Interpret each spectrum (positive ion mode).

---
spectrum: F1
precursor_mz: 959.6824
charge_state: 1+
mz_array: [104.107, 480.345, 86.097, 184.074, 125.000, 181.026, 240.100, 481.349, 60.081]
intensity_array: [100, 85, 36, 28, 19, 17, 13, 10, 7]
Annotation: Ion formula probably C48H101N2O12P2+. Confidence 0.69. Observed at 6.4 min.
Peaks: 480.345 C24H51NO6P+; 240.100 C8H19NO5P+; 184.074 C5H15NO4P+; 181.026 C5H10O5P+; 125.000 C2H6O4P+; 104.107 C5H14NO+; 86.097 C5H12N+; 60.081 C3H10N+

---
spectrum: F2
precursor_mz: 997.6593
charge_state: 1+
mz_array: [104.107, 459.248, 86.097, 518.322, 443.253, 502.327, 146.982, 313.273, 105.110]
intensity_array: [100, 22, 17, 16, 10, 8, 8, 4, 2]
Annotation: Low-mass fragments fit 104.107 C5H14NO+, 86.097 C5H12N+. No confident formula. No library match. Observed at 6.4 min.

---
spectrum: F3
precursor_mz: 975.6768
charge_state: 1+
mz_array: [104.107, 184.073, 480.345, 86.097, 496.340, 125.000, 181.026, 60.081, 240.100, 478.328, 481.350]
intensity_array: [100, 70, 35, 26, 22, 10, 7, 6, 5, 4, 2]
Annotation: Low-mass fragments fit 104.107 C5H14NO+, 86.097 C5H12N+, 60.081 C3H10N+. No confident formula. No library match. Observed at 6.4 min.

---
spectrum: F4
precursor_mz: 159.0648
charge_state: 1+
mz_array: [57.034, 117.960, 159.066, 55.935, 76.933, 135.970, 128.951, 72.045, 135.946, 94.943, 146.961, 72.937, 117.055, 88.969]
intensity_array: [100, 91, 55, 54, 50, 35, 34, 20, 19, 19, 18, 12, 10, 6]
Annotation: Likely formula C7H10O4 ([M+H]+, ion C7H11O4+). Observed at 6.4 min.

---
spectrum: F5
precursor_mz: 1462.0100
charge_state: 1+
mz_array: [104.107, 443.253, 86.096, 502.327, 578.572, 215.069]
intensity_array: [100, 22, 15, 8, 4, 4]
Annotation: Low-mass fragments fit 104.107 C5H14NO+, 86.096 C5H12N+. No confident formula. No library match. Observed at 6.4 min.

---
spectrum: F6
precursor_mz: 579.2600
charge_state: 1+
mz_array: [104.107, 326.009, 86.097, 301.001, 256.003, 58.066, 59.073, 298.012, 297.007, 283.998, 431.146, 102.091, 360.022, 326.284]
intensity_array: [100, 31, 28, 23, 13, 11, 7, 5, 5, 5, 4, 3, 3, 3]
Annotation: Low-mass fragments fit 104.107 C5H14NO+, 86.097 C5H12N+, 58.066 C3H8N+. No confident formula. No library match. Observed at 6.4 min.

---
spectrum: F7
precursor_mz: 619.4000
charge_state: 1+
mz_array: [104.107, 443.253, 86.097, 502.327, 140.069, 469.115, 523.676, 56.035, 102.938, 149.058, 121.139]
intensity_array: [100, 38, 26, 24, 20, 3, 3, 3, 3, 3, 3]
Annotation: Low-mass fragments fit 104.107 C5H14NO+, 86.097 C5H12N+. No confident formula. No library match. Observed at 6.4 min.

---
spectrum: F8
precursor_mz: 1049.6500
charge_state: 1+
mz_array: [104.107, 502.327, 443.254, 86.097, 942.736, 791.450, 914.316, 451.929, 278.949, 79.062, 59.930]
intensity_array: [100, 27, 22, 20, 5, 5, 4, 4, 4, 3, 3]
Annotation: Low-mass fragments fit 104.107 C5H14NO+, 86.097 C5H12N+. No confident formula. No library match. Observed at 6.4 min.

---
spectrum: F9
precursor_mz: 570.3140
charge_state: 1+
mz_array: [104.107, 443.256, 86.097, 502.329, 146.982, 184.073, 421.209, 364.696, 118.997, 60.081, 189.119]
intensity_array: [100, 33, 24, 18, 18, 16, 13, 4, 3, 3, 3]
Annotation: Low-mass fragments fit 104.107 C5H14NO+, 86.097 C5H12N+. No confident formula. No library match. Observed at 6.4 min.

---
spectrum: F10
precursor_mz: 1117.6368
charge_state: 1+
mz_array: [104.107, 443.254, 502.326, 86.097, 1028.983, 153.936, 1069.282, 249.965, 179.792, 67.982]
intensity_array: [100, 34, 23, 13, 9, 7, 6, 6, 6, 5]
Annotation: Low-mass fragments fit 104.107 C5H14NO+, 86.097 C5H12N+. No confident formula. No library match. Observed at 6.4 min.

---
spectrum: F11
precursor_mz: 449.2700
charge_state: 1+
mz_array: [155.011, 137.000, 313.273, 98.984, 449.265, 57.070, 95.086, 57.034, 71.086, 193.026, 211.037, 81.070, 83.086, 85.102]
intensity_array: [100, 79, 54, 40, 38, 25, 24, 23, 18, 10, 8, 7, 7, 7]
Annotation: Low-mass fragments fit 95.086 C7H11+, 85.102 C6H13+, 83.086 C6H11+, 81.070 C6H9+, 71.086 C5H11+, 57.070 C4H9+, 57.034 C3H5O+. No confident formula. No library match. Observed at 6.4 min.

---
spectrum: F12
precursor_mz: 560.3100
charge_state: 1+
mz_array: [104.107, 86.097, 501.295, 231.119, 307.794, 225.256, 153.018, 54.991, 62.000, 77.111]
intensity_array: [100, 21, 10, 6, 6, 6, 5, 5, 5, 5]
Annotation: Low-mass fragments fit 104.107 C5H14NO+, 86.097 C5H12N+. No confident formula. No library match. Observed at 6.4 min.

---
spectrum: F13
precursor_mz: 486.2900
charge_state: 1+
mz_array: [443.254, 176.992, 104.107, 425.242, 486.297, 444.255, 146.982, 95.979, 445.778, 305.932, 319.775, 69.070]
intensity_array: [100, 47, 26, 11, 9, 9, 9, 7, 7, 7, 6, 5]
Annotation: Low-mass fragments fit 104.107 C5H14NO+, 69.070 C5H9+. No confident formula. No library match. Observed at 6.5 min.

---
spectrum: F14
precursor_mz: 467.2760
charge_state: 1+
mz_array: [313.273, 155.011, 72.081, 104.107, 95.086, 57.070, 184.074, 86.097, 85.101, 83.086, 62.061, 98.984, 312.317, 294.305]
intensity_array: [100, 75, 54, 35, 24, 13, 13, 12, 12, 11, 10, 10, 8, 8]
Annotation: Low-mass fragments fit 104.107 C5H14NO+, 95.086 C7H11+, 86.097 C5H12N+, 85.101 C6H13+, 83.086 C6H11+, 72.081 C4H10N+, 62.061 C2H8NO+, 57.070 C4H9+. No confident formula. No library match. Observed at 6.5 min.

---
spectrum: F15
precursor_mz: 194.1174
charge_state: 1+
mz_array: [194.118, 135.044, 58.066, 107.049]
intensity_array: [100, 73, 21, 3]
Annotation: [M]+ of C11H16NO2; best candidate, uncertain: (4-carboxyphenyl)methyl-trimethylazanium, C[N+](C)(C)Cc1ccc(C(=O)O)cc1. Confidence 0.58. Observed at 6.5 min.
Candidates for C11H16NO2 [M]+, with the chance of each: (4-carboxyphenyl)methyl-trimethylazanium, C[N+](C)(C)Cc1ccc(C(=O)O)cc1: 58%; (3-carboxyphenyl)methyl-trimethylazanium, C[N+](C)(C)Cc1cccc(C(=O)O)c1: 6%; other: 36%
Peaks: 194.118 C11H16NO2+ (precursor); 135.044 C8H7O2+ loss of C3H9N; 107.049 C7H7O+ loss of C4H9NO; 58.066 C3H8N+

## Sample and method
Species: Mus musculus
Mass spectrometer: Q Exactive
Extract: methanol-water (1:1)
Method: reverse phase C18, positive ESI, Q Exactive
Material: stomach
Project: ABX 3D Mouse Plates 1-16
MassIVE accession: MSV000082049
